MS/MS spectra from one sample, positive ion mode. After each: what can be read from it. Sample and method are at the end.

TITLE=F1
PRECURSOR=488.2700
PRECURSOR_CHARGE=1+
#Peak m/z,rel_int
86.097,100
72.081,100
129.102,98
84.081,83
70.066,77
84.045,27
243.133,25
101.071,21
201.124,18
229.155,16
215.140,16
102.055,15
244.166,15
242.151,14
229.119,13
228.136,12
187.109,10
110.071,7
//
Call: Ion C21H38N5O8+, likely [M+H]+ of C21H37N5O8; structure open. It comes off at 118 s.
Assigned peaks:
- m/z 70.066 C4H8N+
- m/z 72.081 C4H10N+
- m/z 84.045 C4H6NO+
- m/z 84.081 C5H10N+
- m/z 86.097 C5H12N+
- m/z 101.071 C4H9N2O+
- m/z 102.055 C4H8NO2+
- m/z 110.071 C5H8N3+
- m/z 187.109 C8H15N2O3+
- m/z 201.124 C9H17N2O3+
- m/z 215.140 C10H19N2O3+
- m/z 229.119 C10H17N2O4+
- m/z 229.155 C11H21N2O3+
- m/z 242.151 C11H20N3O3+
- m/z 243.133 C9H17N5O3+•
- m/z 244.166 C11H22N3O3+
Structure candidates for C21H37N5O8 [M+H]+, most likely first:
- CC(C)CC(NC(=O)C(CCC(=O)O)NC(=O)C(CCC(N)=O)NC(=O)C(N)C(C)C)C(=O)O (in silico) 0.09
- CCC(C)C(NC(=O)C(CCC(=O)O)NC(=O)C(CCC(N)=O)NC(=O)C(N)C(C)C)C(=O)O (in silico) 0.04
- something else 0.87

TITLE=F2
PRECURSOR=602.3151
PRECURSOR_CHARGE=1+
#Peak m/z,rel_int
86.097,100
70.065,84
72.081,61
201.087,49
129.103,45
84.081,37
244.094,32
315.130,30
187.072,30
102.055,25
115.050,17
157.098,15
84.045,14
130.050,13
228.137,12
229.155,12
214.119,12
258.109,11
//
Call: Ion C25H44N7O10+, likely [M+H]+ of C25H43N7O10; structure open. This scan alone may not settle the call. It comes off at 113 s.
Assigned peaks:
- m/z 70.065 C4H8N+
- m/z 72.081 C4H10N+
- m/z 84.045 C4H6NO+
- m/z 84.081 C5H10N+
- m/z 86.097 C5H12N+
- m/z 102.055 C4H8NO2+
- m/z 115.050 C4H7N2O2+
- m/z 130.050 C5H8NO3+
- m/z 157.098 C7H13N2O2+
- m/z 187.072 C7H11N2O4+
- m/z 201.087 C8H13N2O4+
- m/z 214.119 C9H16N3O3+
- m/z 229.155 C11H21N2O3+
- m/z 258.109 C10H16N3O5+

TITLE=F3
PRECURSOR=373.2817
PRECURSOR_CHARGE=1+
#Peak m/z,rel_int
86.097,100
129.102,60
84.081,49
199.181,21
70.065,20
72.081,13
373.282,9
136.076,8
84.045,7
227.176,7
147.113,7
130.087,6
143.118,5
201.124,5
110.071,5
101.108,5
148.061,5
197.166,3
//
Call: Tentatively Lys-Ile-Leu, CCC(C)C(NC(=O)C(N)CCCCN)C(=O)NC(CC(C)C)C(=O)O or a related isomer (C18H36N4O4, [M+H]+). Class: Polypeptides. It comes off at 113 s.
Assigned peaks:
- m/z 70.065 C4H8N+
- m/z 72.081 C4H10N+
- m/z 84.045 C4H6NO+
- m/z 84.081 C5H10N+
- m/z 86.097 C5H12N+
- m/z 101.108 C5H13N2+
- m/z 110.071 C5H8N3+
- m/z 130.087 C6H12NO2+
- m/z 136.076 C8H10NO+
- m/z 143.118 C7H15N2O+
- m/z 147.113 C6H15N2O2+
- m/z 148.061 C5H10NO4+
- m/z 199.181 C11H23N2O+
- m/z 201.124 C9H17N2O3+
- m/z 227.176 C12H23N2O2+
- m/z 373.282 C18H37N4O4+ precursor

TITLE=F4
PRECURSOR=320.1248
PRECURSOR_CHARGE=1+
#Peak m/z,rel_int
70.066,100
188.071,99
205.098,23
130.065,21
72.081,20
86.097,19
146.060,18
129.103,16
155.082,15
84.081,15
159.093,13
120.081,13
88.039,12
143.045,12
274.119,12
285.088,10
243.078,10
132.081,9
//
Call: [M+H]+ of C15H17N3O5; probably aspartyltryptophan, NC(CC(=O)O)C(=O)NC(Cc1c[nH]c2ccccc12)C(=O)O or a near isomer. Class: Carboxylic acids and derivatives. It comes off at 105 s.
Assigned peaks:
- m/z 70.066 C4H8N+
- m/z 72.081 C4H10N+
- m/z 84.081 C5H10N+
- m/z 86.097 C5H12N+
- m/z 88.039 C3H6NO2+
- m/z 120.081 C8H10N+
- m/z 130.065 C9H8N+
- m/z 132.081 C9H10N+
- m/z 143.045 C5H7N2O3+
- m/z 146.060 C9H8NO+
- m/z 155.082 C7H11N2O2+
- m/z 159.093 C10H11N2+
- m/z 188.071 C11H10NO2+
- m/z 205.098 C11H13N2O2+
- m/z 243.078 C13H11N2O3+ loss of C2H7NO2
- m/z 274.119 C14H16N3O3+ loss of CH2O2
- m/z 285.088 C15H13N2O4+ loss of H2O + NH3
Structure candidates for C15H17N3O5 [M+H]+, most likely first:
- aspartyltryptophan, NC(CC(=O)O)C(=O)NC(Cc1c[nH]c2ccccc12)C(=O)O 0.71
- NC(CC(=O)NC(Cc1c[nH]c2ccccc12)C(=O)O)C(=O)O 0.03
- something else 0.26

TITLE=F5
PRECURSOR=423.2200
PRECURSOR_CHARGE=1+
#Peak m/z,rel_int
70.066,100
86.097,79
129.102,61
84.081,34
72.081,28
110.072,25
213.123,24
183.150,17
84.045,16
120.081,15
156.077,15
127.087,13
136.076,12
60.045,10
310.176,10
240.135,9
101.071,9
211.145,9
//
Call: Fragments with one fitting formula: 156.077 C6H10N3O2+, 127.087 C6H11N2O+, 120.081 C8H10N+, 110.072 C5H8N3+, 101.071 C4H9N2O+, 86.097 C5H12N+, 84.081 C5H10N+, 84.045 C4H6NO+, 72.081 C4H10N+, 70.066 C4H8N+, 60.045 C2H6NO+. Tentative formulas, best first: C15H31N6O8+, score 0.17. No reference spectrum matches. It comes off at 118 s.

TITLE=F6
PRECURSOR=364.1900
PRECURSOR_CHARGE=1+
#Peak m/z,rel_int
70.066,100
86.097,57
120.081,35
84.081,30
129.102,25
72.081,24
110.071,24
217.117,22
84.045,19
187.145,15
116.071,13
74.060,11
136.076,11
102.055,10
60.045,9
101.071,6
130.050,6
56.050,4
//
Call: Best ion formula, uncertain: C15H30N3O5S+. It comes off at 119 s.
Assigned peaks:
- m/z 56.050 C3H6N+
- m/z 60.045 C2H6NO+
- m/z 70.066 C4H8N+
- m/z 72.081 C4H10N+
- m/z 74.060 C3H8NO+
- m/z 84.045 C4H6NO+
- m/z 84.081 C5H10N+
- m/z 86.097 C5H12N+
- m/z 101.071 C4H9N2O+
- m/z 102.055 C4H8NO2+
- m/z 110.071 C5H8N3+
- m/z 116.071 C5H10NO2+
- m/z 120.081 C8H10N+
- m/z 130.050 C5H8NO3+
- m/z 136.076 C8H10NO+
- m/z 187.145 C9H19N2O2+

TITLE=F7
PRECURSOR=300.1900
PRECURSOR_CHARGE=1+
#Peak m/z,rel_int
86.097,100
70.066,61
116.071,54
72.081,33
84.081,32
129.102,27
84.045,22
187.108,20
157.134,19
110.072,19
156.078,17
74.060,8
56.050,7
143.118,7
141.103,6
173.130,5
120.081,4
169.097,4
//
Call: Fragments with one fitting formula: 157.134 C8H17N2O+, 116.071 C5H10NO2+, 86.097 C5H12N+, 84.081 C5H10N+, 84.045 C4H6NO+, 74.060 C3H8NO+, 72.081 C4H10N+, 70.066 C4H8N+, 56.050 C3H6N+. No formula scored well. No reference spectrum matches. It comes off at 107 s.

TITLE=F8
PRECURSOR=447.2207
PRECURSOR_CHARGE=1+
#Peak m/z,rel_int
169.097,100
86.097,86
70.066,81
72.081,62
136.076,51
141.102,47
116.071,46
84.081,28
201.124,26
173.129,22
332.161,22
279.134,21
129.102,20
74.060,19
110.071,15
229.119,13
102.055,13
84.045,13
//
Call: Best ion formula, uncertain: C20H32N4NaO6+. Another ion of the same compound would help confirm this. It comes off at 118 s.
Assigned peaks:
- m/z 70.066 C4H8N+
- m/z 72.081 C4H10N+
- m/z 74.060 C3H8NO+
- m/z 84.045 C4H6NO+
- m/z 84.081 C5H10N+
- m/z 86.097 C5H12N+
- m/z 102.055 C4H8NO2+
- m/z 110.071 C5H8N3+
- m/z 116.071 C5H10NO2+
- m/z 136.076 C8H10NO+
- m/z 141.102 C7H13N2O+
- m/z 169.097 C8H13N2O2+
- m/z 173.129 C8H17N2O2+
- m/z 201.124 C9H17N2O3+
- m/z 229.119 C10H17N2O4+
- m/z 279.134 C14H19N2O4+
- m/z 332.161 C17H22N3O4+

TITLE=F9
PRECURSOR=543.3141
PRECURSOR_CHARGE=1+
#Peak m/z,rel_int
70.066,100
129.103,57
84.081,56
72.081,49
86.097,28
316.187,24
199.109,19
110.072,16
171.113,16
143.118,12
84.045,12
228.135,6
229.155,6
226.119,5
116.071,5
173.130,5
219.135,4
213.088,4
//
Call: Best ion formula, uncertain: C24H43N6O8+. Another ion of the same compound would help confirm this. It comes off at 118 s.
Assigned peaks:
- m/z 70.066 C4H8N+
- m/z 72.081 C4H10N+
- m/z 84.045 C4H6NO+
- m/z 84.081 C5H10N+
- m/z 86.097 C5H12N+
- m/z 110.072 C5H8N3+
- m/z 116.071 C5H10NO2+
- m/z 143.118 C7H15N2O+
- m/z 171.113 C8H15N2O2+
- m/z 199.109 C9H15N2O3+
- m/z 213.088 C9H13N2O4+
- m/z 219.135 C9H19N2O4+
- m/z 226.119 C10H16N3O3+
- m/z 228.135 C10H18N3O3+
- m/z 229.155 C11H21N2O3+
- m/z 316.187 C14H26N3O5+

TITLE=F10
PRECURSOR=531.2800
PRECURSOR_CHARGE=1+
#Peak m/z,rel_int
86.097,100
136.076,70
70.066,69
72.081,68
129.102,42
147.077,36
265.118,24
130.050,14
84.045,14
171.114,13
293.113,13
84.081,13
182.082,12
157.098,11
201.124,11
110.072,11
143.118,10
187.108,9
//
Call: Best ion formula, uncertain: C22H39N6O9+. The call may need more than this one scan. It comes off at 111 s.
Assigned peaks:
- m/z 70.066 C4H8N+
- m/z 72.081 C4H10N+
- m/z 84.045 C4H6NO+
- m/z 84.081 C5H10N+
- m/z 86.097 C5H12N+
- m/z 110.072 C5H8N3+
- m/z 130.050 C5H8NO3+
- m/z 136.076 C8H10NO+
- m/z 143.118 C7H15N2O+
- m/z 147.077 C5H11N2O3+
- m/z 157.098 C7H13N2O2+
- m/z 171.114 C8H15N2O2+
- m/z 182.082 C9H12NO3+
- m/z 187.108 C8H15N2O3+
- m/z 201.124 C9H17N2O3+
- m/z 265.118 C13H17N2O4+
- m/z 293.113 C14H17N2O5+

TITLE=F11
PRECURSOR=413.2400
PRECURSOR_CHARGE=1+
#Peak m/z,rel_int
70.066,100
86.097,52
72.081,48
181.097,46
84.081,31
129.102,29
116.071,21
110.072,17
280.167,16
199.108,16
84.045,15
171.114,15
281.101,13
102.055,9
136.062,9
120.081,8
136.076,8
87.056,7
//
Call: Ion C19H33N4O6+, likely [M+H]+ of C19H32N4O6; structure open. It comes off at 114 s.
Assigned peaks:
- m/z 70.066 C4H8N+
- m/z 72.081 C4H10N+
- m/z 84.045 C4H6NO+
- m/z 84.081 C5H10N+
- m/z 86.097 C5H12N+
- m/z 87.056 C3H7N2O+
- m/z 102.055 C4H8NO2+
- m/z 110.072 C5H8N3+
- m/z 116.071 C5H10NO2+
- m/z 120.081 C8H10N+
- m/z 136.076 C8H10NO+
- m/z 171.114 C8H15N2O2+
- m/z 181.097 C9H13N2O2+
- m/z 199.108 C9H15N2O3+
- m/z 280.167 C14H22N3O3+
- m/z 281.101 C12H15N3O5+•
Structure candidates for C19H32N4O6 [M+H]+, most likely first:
- CC(C)C(NC(=O)C(NC(=O)C1CCCN1)C(C)O)C(=O)N1CCCC1C(=O)O (in silico) 0.13
- something else 0.87

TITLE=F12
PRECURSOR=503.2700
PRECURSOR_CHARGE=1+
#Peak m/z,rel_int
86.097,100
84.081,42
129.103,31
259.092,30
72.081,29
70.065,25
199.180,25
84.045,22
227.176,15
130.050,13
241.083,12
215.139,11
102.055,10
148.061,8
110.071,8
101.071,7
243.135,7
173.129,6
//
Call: Best ion formula, uncertain: C22H39N4O9+. It comes off at 117 s.
Assigned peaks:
- m/z 70.065 C4H8N+
- m/z 72.081 C4H10N+
- m/z 84.045 C4H6NO+
- m/z 84.081 C5H10N+
- m/z 86.097 C5H12N+
- m/z 101.071 C4H9N2O+
- m/z 102.055 C4H8NO2+
- m/z 110.071 C5H8N3+
- m/z 130.050 C5H8NO3+
- m/z 148.061 C5H10NO4+
- m/z 173.129 C8H17N2O2+
- m/z 199.180 C11H23N2O+
- m/z 215.139 C10H19N2O3+
- m/z 227.176 C12H23N2O2+
- m/z 241.083 C10H13N2O5+
- m/z 243.135 C11H19N2O4+
- m/z 259.092 C10H15N2O6+
Structure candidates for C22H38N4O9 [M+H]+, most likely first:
- CC(C)CC(N)C(=O)NC(CC(C)C)C(=O)NC(CCC(=O)O)C(=O)NC(CCC(=O)O)C(=O)O (in silico) 0.14
- something else 0.86

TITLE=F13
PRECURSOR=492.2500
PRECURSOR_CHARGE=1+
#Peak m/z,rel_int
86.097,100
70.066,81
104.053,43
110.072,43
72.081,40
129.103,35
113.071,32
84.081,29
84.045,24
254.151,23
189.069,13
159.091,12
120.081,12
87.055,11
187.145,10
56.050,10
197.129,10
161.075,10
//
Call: Best ion formula, uncertain: C20H38N5O7S+. It comes off at 116 s.
Assigned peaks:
- m/z 56.050 C3H6N+
- m/z 70.066 C4H8N+
- m/z 72.081 C4H10N+
- m/z 84.045 C4H6NO+
- m/z 84.081 C5H10N+
- m/z 86.097 C5H12N+
- m/z 87.055 C3H7N2O+
- m/z 104.053 C4H10NS+
- m/z 110.072 C5H8N3+
- m/z 113.071 C5H9N2O+
- m/z 120.081 C8H10N+
- m/z 159.091 C10H11N2+
- m/z 161.075 C6H13N2OS+
- m/z 187.145 C9H19N2O2+
- m/z 197.129 C10H17N2O2+
- m/z 254.151 C12H20N3O3+

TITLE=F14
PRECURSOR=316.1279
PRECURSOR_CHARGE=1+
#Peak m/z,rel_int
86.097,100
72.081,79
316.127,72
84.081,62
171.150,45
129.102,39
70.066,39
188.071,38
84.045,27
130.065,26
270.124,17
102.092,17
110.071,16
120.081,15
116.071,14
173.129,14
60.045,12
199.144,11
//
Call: Neutral losses: CH2O2 to 270.124. Fragments with one fitting formula: 173.129 C8H17N2O2+, 130.065 C9H8N+, 120.081 C8H10N+, 116.071 C5H10NO2+, 110.071 C5H8N3+, 102.092 C5H12NO+, 86.097 C5H12N+, 84.081 C5H10N+, 84.045 C4H6NO+, 72.081 C4H10N+, 70.066 C4H8N+, 60.045 C2H6NO+. No formula scored well. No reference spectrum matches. It comes off at 112 s.

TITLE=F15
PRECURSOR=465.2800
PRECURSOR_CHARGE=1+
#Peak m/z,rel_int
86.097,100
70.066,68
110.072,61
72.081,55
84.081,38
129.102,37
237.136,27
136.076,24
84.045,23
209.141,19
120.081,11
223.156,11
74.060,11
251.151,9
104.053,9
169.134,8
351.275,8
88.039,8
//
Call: Fragments with one fitting formula: 169.134 C9H17N2O+, 136.076 C8H10NO+, 120.081 C8H10N+, 110.072 C5H8N3+, 88.039 C3H6NO2+, 86.097 C5H12N+, 84.081 C5H10N+, 84.045 C4H6NO+, 74.060 C3H8NO+, 72.081 C4H10N+, 70.066 C4H8N+. No formula scored well. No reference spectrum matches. It comes off at 115 s.

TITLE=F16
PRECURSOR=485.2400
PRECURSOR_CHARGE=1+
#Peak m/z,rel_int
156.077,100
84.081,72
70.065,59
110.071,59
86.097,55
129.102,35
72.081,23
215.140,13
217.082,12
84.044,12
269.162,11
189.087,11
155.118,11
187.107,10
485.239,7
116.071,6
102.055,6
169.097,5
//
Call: Fragments with one fitting formula: 156.077 C6H10N3O2+, 155.118 C8H15N2O+, 116.071 C5H10NO2+, 110.071 C5H8N3+, 102.055 C4H8NO2+, 86.097 C5H12N+, 84.081 C5H10N+, 84.044 C4H6NO+, 72.081 C4H10N+, 70.065 C4H8N+. Tentative formulas, best first: C25H33N4O6+, score 0.32. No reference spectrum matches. It comes off at 116 s.

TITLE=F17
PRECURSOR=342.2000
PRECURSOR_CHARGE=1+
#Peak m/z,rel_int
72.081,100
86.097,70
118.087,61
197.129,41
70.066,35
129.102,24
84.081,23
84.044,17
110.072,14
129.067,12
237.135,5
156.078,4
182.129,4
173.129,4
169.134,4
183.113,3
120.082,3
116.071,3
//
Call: Best ion formula, uncertain: C14H29N3NaO5+. Another ion of the same compound would help confirm this. It comes off at 105 s.
Assigned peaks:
- m/z 70.066 C4H8N+
- m/z 72.081 C4H10N+
- m/z 84.044 C4H6NO+
- m/z 84.081 C5H10N+
- m/z 86.097 C5H12N+
- m/z 110.072 C5H8N3+
- m/z 118.087 C5H12NO2+
- m/z 129.067 C5H9N2O2+
- m/z 156.078 C6H10N3O2+
- m/z 173.129 C8H17N2O2+
- m/z 182.129 C9H16N3O+
- m/z 197.129 C10H17N2O2+

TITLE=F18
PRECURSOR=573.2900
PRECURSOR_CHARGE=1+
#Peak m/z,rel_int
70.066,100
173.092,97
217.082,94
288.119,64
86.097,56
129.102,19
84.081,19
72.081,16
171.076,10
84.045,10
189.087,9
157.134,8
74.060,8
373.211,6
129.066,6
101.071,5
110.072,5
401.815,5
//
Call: Best ion formula, uncertain: C24H41N6O10+. It comes off at 115 s.
Assigned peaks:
- m/z 70.066 C4H8N+
- m/z 72.081 C4H10N+
- m/z 74.060 C3H8NO+
- m/z 84.045 C4H6NO+
- m/z 84.081 C5H10N+
- m/z 86.097 C5H12N+
- m/z 101.071 C4H9N2O+
- m/z 110.072 C5H8N3+
- m/z 129.066 C5H9N2O2+
- m/z 157.134 C8H17N2O+
- m/z 171.076 C7H11N2O3+
- m/z 173.092 C7H13N2O3+
- m/z 189.087 C7H13N2O4+
- m/z 217.082 C8H13N2O5+
- m/z 288.119 C11H18N3O6+

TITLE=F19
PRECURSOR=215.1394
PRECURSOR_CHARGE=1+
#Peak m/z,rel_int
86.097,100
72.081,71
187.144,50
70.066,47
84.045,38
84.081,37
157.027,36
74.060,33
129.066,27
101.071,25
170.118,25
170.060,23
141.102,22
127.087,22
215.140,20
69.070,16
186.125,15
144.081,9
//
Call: Ion C10H19N2O3+, likely [M+H]+ of C10H18N2O3; structure open. It comes off at 108 s.
Assigned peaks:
- m/z 69.070 C5H9+
- m/z 70.066 C4H8N+
- m/z 72.081 C4H10N+
- m/z 74.060 C3H8NO+
- m/z 84.045 C4H6NO+
- m/z 84.081 C5H10N+
- m/z 86.097 C5H12N+
- m/z 101.071 C4H9N2O+
- m/z 127.087 C6H11N2O+ loss of C4H8O2
- m/z 129.066 C5H9N2O2+ loss of C5H10O
- m/z 141.102 C7H13N2O+ loss of C3H6O2
- m/z 144.081 C10H10N+ loss of H9NO3
- m/z 170.118 C9H16NO2+ loss of CH3NO
- m/z 187.144 C9H19N2O2+ loss of CO
- m/z 215.140 C10H19N2O3+ precursor
Structure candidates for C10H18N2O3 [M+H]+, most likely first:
- CC(C)CC1NC(=O)C(C(C)O)NC1=O 0.12
- 3-butan-2-yl-6-(1-hydroxyethyl)piperazine-2,5-dione, CCC(C)C1NC(=O)C(C(C)O)NC1=O (in silico) 0.05
- something else 0.83

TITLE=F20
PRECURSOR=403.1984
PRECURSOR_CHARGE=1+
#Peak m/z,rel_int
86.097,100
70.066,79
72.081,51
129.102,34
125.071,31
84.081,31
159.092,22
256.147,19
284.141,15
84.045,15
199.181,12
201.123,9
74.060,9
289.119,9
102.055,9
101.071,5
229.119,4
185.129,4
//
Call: [M+H]+ of C20H26N4O5; probably CC(O)C(NC(=O)C(Cc1c[nH]c2ccccc12)NC(=O)C1CCCN1)C(=O)O or a near isomer. Class: Carboxylic acids and derivatives. It comes off at 109 s.
Assigned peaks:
- m/z 70.066 C4H8N+
- m/z 72.081 C4H10N+
- m/z 74.060 C3H8NO+
- m/z 84.045 C4H6NO+
- m/z 84.081 C5H10N+
- m/z 86.097 C5H12N+
- m/z 101.071 C4H9N2O+
- m/z 102.055 C4H8NO2+
- m/z 125.071 C6H9N2O+
- m/z 159.092 C10H11N2+
- m/z 185.129 C9H17N2O2+
- m/z 201.123 C9H17N2O3+
- m/z 229.119 C10H17N2O4+
- m/z 256.147 C17H20O2+•
- m/z 284.141 C16H18N3O2+
- m/z 289.119 C15H17N2O4+
Structure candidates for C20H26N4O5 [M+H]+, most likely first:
- CC(O)C(NC(=O)C(Cc1c[nH]c2ccccc12)NC(=O)C1CCCN1)C(=O)O 0.74
- something else 0.26

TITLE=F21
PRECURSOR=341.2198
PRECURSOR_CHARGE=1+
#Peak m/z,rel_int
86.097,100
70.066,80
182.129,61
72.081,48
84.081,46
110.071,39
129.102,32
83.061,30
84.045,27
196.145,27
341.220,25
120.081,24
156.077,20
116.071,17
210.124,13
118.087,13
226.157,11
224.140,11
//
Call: Best ion formula, uncertain: C16H29N4O4+. Another ion of the same compound would help confirm this. It comes off at 116 s.
Assigned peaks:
- m/z 70.066 C4H8N+
- m/z 72.081 C4H10N+
- m/z 83.061 C4H7N2+
- m/z 84.045 C4H6NO+
- m/z 84.081 C5H10N+
- m/z 86.097 C5H12N+
- m/z 110.071 C5H8N3+
- m/z 116.071 C5H10NO2+
- m/z 118.087 C5H12NO2+
- m/z 120.081 C8H10N+
- m/z 156.077 C6H10N3O2+
- m/z 182.129 C9H16N3O+
- m/z 196.145 C10H18N3O+
- m/z 210.124 C10H16N3O2+
- m/z 224.140 C11H18N3O2+
- m/z 341.220 C16H29N4O4+ precursor

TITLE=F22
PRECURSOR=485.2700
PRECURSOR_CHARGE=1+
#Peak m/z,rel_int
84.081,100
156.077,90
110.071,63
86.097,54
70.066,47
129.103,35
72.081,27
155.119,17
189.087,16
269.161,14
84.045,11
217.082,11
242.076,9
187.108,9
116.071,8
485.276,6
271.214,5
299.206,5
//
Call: Fragments with one fitting formula: 156.077 C6H10N3O2+, 155.119 C8H15N2O+, 116.071 C5H10NO2+, 110.071 C5H8N3+, 86.097 C5H12N+, 84.081 C5H10N+, 84.045 C4H6NO+, 72.081 C4H10N+, 70.066 C4H8N+. No formula scored well. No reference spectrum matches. It comes off at 120 s.

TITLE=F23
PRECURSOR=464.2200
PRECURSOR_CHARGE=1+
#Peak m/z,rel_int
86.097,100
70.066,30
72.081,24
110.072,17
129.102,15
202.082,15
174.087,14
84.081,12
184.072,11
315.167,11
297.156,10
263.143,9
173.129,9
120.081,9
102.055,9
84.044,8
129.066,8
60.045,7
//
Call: Ion C18H34N5O7S+, likely [M+H]+ of C18H33N5O7S; structure open. This scan alone may not settle the call. It comes off at 117 s.
Assigned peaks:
- m/z 60.045 C2H6NO+
- m/z 70.066 C4H8N+
- m/z 72.081 C4H10N+
- m/z 84.044 C4H6NO+
- m/z 84.081 C5H10N+
- m/z 86.097 C5H12N+
- m/z 102.055 C4H8NO2+
- m/z 110.072 C5H8N3+
- m/z 120.081 C8H10N+
- m/z 129.066 C5H9N2O2+
- m/z 173.129 C8H17N2O2+
- m/z 174.087 C6H12N3O3+
- m/z 184.072 C7H10N3O3+
- m/z 202.082 C7H12N3O4+
- m/z 263.143 C11H23N2O3S+
- m/z 297.156 C13H21N4O4+
- m/z 315.167 C13H23N4O5+
Structure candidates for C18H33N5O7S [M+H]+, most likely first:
- CCC(C)C(NC(=O)C(CO)NC(=O)C(N)CC(N)=O)C(=O)NC(CCSC)C(=O)O (in silico) 0.07
- CSCCC(NC(=O)C(CC(C)C)NC(=O)C(CO)NC(=O)C(N)CC(N)=O)C(=O)O (in silico) 0.04
- something else 0.89

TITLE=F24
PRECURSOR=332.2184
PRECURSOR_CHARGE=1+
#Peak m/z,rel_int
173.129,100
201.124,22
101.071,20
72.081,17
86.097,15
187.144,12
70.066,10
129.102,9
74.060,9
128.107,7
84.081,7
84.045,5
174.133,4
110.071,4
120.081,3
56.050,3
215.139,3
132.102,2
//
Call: Ion C15H30N3O5+, likely [M+H]+ of C15H29N3O5; structure open. It comes off at 119 s.
Assigned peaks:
- m/z 70.066 C4H8N+
- m/z 72.081 C4H10N+
- m/z 74.060 C3H8NO+
- m/z 84.045 C4H6NO+
- m/z 84.081 C5H10N+
- m/z 86.097 C5H12N+
- m/z 101.071 C4H9N2O+
- m/z 128.107 C7H14NO+
- m/z 173.129 C8H17N2O2+
- m/z 187.144 C9H19N2O2+
- m/z 201.124 C9H17N2O3+
Structure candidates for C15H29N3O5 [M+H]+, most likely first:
- Thr-Val-Leu, CC(C)CC(NC(=O)C(NC(=O)C(N)C(C)O)C(C)C)C(=O)O 0.20
- Thr-Val-Ile, CCC(C)C(NC(=O)C(NC(=O)C(N)C(C)O)C(C)C)C(=O)O 0.14
- something else 0.66

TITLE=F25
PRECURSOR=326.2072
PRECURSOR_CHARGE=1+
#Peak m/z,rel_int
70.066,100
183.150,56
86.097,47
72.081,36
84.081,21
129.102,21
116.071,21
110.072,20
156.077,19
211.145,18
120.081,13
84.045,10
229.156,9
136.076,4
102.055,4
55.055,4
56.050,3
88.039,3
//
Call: Tentatively Pro-Ile-Pro, CCC(C)C(NC(=O)C1CCCN1)C(=O)N1CCCC1C(=O)O or a related isomer (C16H27N3O4, [M+H]+). It comes off at 115 s.
Assigned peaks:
- m/z 70.066 C4H8N+
- m/z 72.081 C4H10N+
- m/z 84.045 C4H6NO+
- m/z 84.081 C5H10N+
- m/z 86.097 C5H12N+
- m/z 110.072 C5H8N3+
- m/z 116.071 C5H10NO2+
- m/z 120.081 C8H10N+
- m/z 136.076 C8H10NO+
- m/z 156.077 C6H10N3O2+
- m/z 183.150 C10H19N2O+
- m/z 211.145 C11H19N2O2+
- m/z 229.156 C11H21N2O3+ loss of C5H7NO
Structure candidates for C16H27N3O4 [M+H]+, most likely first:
- Pro-Ile-Pro, CCC(C)C(NC(=O)C1CCCN1)C(=O)N1CCCC1C(=O)O 0.39
- Pro-Leu-Pro, CC(C)CC(NC(=O)C1CCCN1)C(=O)N1CCCC1C(=O)O 0.07
- Ile-Pro-Pro, CCC(C)C(N)C(=O)N1CCCC1C(=O)N1CCCC1C(=O)O 0.04
- something else 0.50

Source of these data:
Species: Mus musculus
Mass spectrometer: Q Exactive
Extract: methanol-water (1:1)
Method: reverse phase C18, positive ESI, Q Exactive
Material: jejunum
Title: ABX 3D Mouse Plates 1-16
Keywords: 3DMouse
Accession: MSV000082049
